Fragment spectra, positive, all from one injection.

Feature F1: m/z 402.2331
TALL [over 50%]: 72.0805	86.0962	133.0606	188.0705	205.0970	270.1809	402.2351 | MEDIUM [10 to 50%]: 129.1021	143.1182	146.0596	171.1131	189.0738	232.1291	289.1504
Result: Likely formula C17H31N5O6 ([M+H]+, ion C17H32N5O6+). This scan alone may not settle the call. (p = 0.90). RT 1.0 min.
Chance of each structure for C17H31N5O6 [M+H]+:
  CCC(C)C(N)C(=O)NCC(=O)NC(C(=O)NC(CC(N)=O)C(=O)O)C(C)C (in silico) 0.08
  CC(C)CC(N)C(=O)NCC(=O)NC(C(=O)NC(CC(N)=O)C(=O)O)C(C)C (in silico) 0.05
  not listed 0.87
Assigned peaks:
  m/z 72.0805 C4H10N+
  m/z 86.0962 C5H12N+
  m/z 129.1021 C6H13N2O+
  m/z 133.0606 C4H9N2O3+
  m/z 143.1182 C7H15N2O+
  m/z 146.0596 C9H8NO+
  m/z 171.1131 C8H15N2O2+
  m/z 188.0705 C11H10NO2+
  m/z 205.0970 C11H13N2O2+
  m/z 232.1291 C9H18N3O4+
  m/z 270.1809 C13H24N3O3+
  m/z 289.1504 C11H21N4O5+
  m/z 402.2351 C17H32N5O6+ precursor

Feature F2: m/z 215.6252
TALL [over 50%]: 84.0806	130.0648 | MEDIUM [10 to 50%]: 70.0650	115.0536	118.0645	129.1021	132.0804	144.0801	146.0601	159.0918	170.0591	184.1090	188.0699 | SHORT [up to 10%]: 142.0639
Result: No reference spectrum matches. No formula scored well. RT 1.1 min.

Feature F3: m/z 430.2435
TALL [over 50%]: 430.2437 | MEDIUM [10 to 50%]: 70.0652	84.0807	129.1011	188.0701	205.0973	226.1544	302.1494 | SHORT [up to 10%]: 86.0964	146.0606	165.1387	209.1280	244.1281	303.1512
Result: [M+H]+ of C22H31N5O4; probably NCCCCC(N)C(=O)N1CCCC1C(=O)NC(Cc1c[nH]c2ccccc12)C(=O)O or a near isomer. Likely class: Carboxylic acids and derivatives. (p = 0.75). RT 1.1 min.
Chance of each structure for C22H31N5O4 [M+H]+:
  NCCCCC(N)C(=O)N1CCCC1C(=O)NC(Cc1c[nH]c2ccccc12)C(=O)O 0.75
  not listed 0.25
Assigned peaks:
  m/z 70.0652 C4H8N+
  m/z 84.0807 C5H10N+
  m/z 86.0964 C5H12N+
  m/z 129.1011 C6H13N2O+
  m/z 146.0606 C9H8NO+
  m/z 165.1387 C10H17N2+
  m/z 188.0701 C11H10NO2+
  m/z 205.0973 C11H13N2O2+
  m/z 209.1280 C11H17N2O2+
  m/z 226.1544 C11H20N3O2+
  m/z 244.1281 C10H18N3O4+
  m/z 302.1494 C16H20N3O3+
  m/z 430.2437 C22H32N5O4+ precursor

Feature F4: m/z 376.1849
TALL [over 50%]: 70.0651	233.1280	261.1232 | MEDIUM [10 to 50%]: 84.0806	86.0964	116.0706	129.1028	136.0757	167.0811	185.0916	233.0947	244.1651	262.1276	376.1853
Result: [M+H]+ of C19H25N3O5; a weak lead is Pro-Tyr-Pro, O=C(NC(Cc1ccc(O)cc1)C(=O)N1CCCC1C(=O)O)C1CCCN1 or something close to it. (p = 0.62). RT 1.2 min.
Chance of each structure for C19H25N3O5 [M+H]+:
  Pro-Tyr-Pro, O=C(NC(Cc1ccc(O)cc1)C(=O)N1CCCC1C(=O)O)C1CCCN1 0.62
  not listed 0.38
Assigned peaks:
  m/z 70.0651 C4H8N+
  m/z 84.0806 C5H10N+
  m/z 86.0964 C5H12N+
  m/z 116.0706 C5H10NO2+
  m/z 129.1028 C6H13N2O+
  m/z 136.0757 C8H10NO+
  m/z 167.0811 C8H11N2O2+
  m/z 185.0916 C8H13N2O3+
  m/z 233.0947 C17H13O+
  m/z 233.1280 C13H17N2O2+
  m/z 244.1651 C11H22N3O3+
  m/z 261.1232 C14H17N2O3+
  m/z 376.1853 C19H26N3O5+ precursor

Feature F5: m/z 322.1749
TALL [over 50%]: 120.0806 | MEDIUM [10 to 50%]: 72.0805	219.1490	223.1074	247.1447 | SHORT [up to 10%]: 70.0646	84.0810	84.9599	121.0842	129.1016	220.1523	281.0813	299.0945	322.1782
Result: [M+H]+ of C16H23N3O4; probably Val-Phe-Gly, CC(C)C(N)C(=O)NC(Cc1ccccc1)C(=O)NCC(=O)O or a near isomer. Likely class: Polypeptides. (p = 0.77). RT 1.2 min.
Chance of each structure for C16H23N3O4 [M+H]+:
  Val-Phe-Gly, CC(C)C(N)C(=O)NC(Cc1ccccc1)C(=O)NCC(=O)O 0.77
  not listed 0.23
Assigned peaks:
  m/z 70.0646 C4H8N+
  m/z 72.0805 C4H10N+
  m/z 129.1016 C6H13N2O+
  m/z 219.1490 C13H19N2O+
  m/z 223.1074 C11H15N2O3+ (loss of C5H9NO)
  m/z 247.1447 C14H19N2O2+ (loss of C2H5NO2)
  m/z 322.1782 C16H24N3O4+ precursor

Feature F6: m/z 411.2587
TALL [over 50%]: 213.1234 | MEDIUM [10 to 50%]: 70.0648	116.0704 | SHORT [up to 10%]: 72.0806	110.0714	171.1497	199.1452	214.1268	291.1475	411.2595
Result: [M+H]+ of C20H34N4O5; probably CC(C)C(N)C(=O)NC(C(=O)N1CCCC1C(=O)N1CCCC1C(=O)O)C(C)C or a near isomer. Likely class: Polypeptides. (p = 0.76). RT 1.4 min.
Chance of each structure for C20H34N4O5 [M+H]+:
  CC(C)C(N)C(=O)NC(C(=O)N1CCCC1C(=O)N1CCCC1C(=O)O)C(C)C 0.76
  not listed 0.24
Assigned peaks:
  m/z 70.0648 C4H8N+
  m/z 72.0806 C4H10N+
  m/z 116.0704 C5H10NO2+
  m/z 171.1497 C9H19N2O+
  m/z 213.1234 C10H17N2O3+
  m/z 411.2595 C20H35N4O5+ precursor

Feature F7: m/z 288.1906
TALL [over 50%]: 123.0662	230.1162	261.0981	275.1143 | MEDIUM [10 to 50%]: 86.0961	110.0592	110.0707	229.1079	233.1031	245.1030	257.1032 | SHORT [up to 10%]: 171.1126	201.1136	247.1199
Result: Ion formula probably C13H26N3O4+. Some main peaks are unassigned, so the spectrum may be mixed. RT 1.4 min.

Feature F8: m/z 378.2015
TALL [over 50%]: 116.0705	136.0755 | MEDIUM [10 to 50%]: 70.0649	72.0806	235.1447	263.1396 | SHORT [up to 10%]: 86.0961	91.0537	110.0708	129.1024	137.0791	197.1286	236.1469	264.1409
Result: [M+H]+ of C19H27N3O5; a weak lead is Tyr-Val-Pro, CC(C)C(NC(=O)C(N)Cc1ccc(O)cc1)C(=O)N1CCCC1C(=O)O or something close to it. Likely class: Carboxylic acids and derivatives. (p = 0.52). RT 1.5 min.
Chance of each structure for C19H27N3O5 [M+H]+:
  Val-Tyr-Pro, CC(C)C(N)C(=O)NC(Cc1ccc(O)cc1)C(=O)N1CCCC1C(=O)O 0.27
  Tyr-Val-Pro, CC(C)C(NC(=O)C(N)Cc1ccc(O)cc1)C(=O)N1CCCC1C(=O)O 0.20
  not listed 0.53
Assigned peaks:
  m/z 70.0649 C4H8N+
  m/z 72.0806 C4H10N+
  m/z 86.0961 C5H12N+
  m/z 91.0537 C7H7+
  m/z 110.0708 C5H8N3+
  m/z 116.0705 C5H10NO2+
  m/z 129.1024 C6H13N2O+
  m/z 136.0755 C8H10NO+
  m/z 197.1286 C10H17N2O2+
  m/z 235.1447 C13H19N2O2+
  m/z 263.1396 C14H19N2O3+

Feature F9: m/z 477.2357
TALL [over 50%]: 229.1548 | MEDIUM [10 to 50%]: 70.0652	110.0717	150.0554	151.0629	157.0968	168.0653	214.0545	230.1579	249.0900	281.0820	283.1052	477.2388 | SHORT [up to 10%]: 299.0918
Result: Likely formula C20H36N4O7S ([M+H]+, ion C20H37N4O7S+). (p = 0.78). RT 1.6 min.
Assigned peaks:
  m/z 70.0652 C4H8N+
  m/z 110.0717 C5H8N3+
  m/z 150.0554 C8H8NO2+
  m/z 151.0629 C8H9NO2+•
  m/z 157.0968 C7H13N2O2+
  m/z 168.0653 C8H10NO3+
  m/z 283.1052 C8H19N4O5S+
  m/z 477.2388 C20H37N4O7S+ precursor

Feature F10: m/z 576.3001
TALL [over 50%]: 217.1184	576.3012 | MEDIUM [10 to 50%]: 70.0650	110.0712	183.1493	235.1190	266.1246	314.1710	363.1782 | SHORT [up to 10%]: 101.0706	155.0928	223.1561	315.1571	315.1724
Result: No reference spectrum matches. No formula scored well. Fragments with one fitting formula: 110.0712 C5H8N3+, 101.0706 C4H9N2O+, 70.0650 C4H8N+. RT 1.8 min.

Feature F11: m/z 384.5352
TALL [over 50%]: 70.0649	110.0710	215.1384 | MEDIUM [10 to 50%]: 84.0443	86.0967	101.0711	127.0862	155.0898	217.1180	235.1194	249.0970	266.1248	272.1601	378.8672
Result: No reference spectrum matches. No formula scored well. Fragments with one fitting formula: 127.0862 C6H11N2O+, 110.0710 C5H8N3+, 101.0711 C4H9N2O+, 86.0967 C5H12N+, 84.0443 C4H6NO+, 70.0649 C4H8N+. RT 1.8 min.

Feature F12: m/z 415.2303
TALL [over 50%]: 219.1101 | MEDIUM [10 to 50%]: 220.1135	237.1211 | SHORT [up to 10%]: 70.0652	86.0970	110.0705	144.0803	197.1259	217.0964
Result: Ion formula probably C20H32N4NaO4+. (p = 0.80). RT 1.8 min.
Assigned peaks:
  m/z 70.0652 C4H8N+
  m/z 219.1101 C10H16N2NaO2+
  m/z 237.1211 C10H18N2NaO3+

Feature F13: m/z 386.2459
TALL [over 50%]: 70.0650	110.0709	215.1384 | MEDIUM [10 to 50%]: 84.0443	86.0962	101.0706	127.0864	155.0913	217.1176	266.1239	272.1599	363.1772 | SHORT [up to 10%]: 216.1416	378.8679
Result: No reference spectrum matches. Tentative formulas, best first: C19H36N3O3S+ (score 0.17, explains 62%). Fragments with one fitting formula: 127.0864 C6H11N2O+, 110.0709 C5H8N3+, 101.0706 C4H9N2O+, 86.0962 C5H12N+, 84.0443 C4H6NO+, 70.0650 C4H8N+. RT 1.8 min.

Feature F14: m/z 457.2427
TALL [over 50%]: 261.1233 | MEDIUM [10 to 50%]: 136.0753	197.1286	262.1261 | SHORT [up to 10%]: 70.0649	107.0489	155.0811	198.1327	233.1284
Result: [M+H]+ of C24H32N4O5; a weak lead is Mabetailiamide, CC(C)C1NC(=O)C2CCCN2C(=O)C(Cc2ccc(O)cc2)NC(=O)C2CCCN2C1=O or something close to it. Likely class: Carboxylic acids and derivatives. (p = 0.60). RT 1.9 min.
Chance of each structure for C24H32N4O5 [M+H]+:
  Mabetailiamide, CC(C)C1NC(=O)C2CCCN2C(=O)C(Cc2ccc(O)cc2)NC(=O)C2CCCN2C1=O 0.60
  not listed 0.40
Assigned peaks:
  m/z 70.0649 C4H8N+
  m/z 107.0489 C7H7O+
  m/z 136.0753 C8H10NO+
  m/z 155.0811 C7H11N2O2+
  m/z 197.1286 C10H17N2O2+
  m/z 261.1233 C14H17N2O3+

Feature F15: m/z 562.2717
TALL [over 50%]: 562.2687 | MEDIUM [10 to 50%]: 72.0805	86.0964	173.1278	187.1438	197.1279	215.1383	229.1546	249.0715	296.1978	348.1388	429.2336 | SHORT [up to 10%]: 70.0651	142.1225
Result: Likely formula C23H39N5O11 ([M+H]+, ion C23H40N5O11+). (p = 0.73). RT 2.0 min.
Assigned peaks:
  m/z 70.0651 C4H8N+
  m/z 72.0805 C4H10N+
  m/z 86.0964 C5H12N+
  m/z 142.1225 C8H16NO+
  m/z 173.1278 C8H17N2O2+
  m/z 187.1438 C9H19N2O2+
  m/z 197.1279 C10H17N2O2+
  m/z 215.1383 C10H19N2O3+
  m/z 249.0715 C8H13N2O7+
  m/z 348.1388 C13H22N3O8+
  m/z 562.2687 C23H40N5O11+ precursor

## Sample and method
Source: Burkholderia
MS platform: impact
Time: 24 h
Strain: Burkholderia multivorans CF-2
Extract: solid-phase extraction
Medium: LB
Data set: Burkholderia trimethoprim LB
Accession: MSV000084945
